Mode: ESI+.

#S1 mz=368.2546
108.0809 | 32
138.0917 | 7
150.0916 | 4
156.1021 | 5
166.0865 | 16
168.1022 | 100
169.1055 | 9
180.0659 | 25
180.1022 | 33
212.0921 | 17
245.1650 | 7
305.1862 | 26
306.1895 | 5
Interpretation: Tentative composition C19H34N3O4+. tR 3.2 min.
Annotated peaks: 108.0809 C7H10N+; 138.0917 C8H12NO+; 150.0916 C9H12NO+; 156.1021 C8H14NO2+; 166.0865 C9H12NO2+; 168.1022 C9H14NO2+; 180.0659 C9H10NO3+ loss of C10H24N2O; 180.1022 C10H14NO2+ loss of C9H20N2O2; 212.0921 C10H14NO4+ loss of C9H20N2; 305.1862 C17H25N2O3+ loss of C2H9NO

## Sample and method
Organism: Homo sapiens
Instrument: Q Exactive
Study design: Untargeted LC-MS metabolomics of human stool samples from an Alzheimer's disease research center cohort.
Sample metadata: material: stool
Dataset: U19 Stanford ADRC Samples
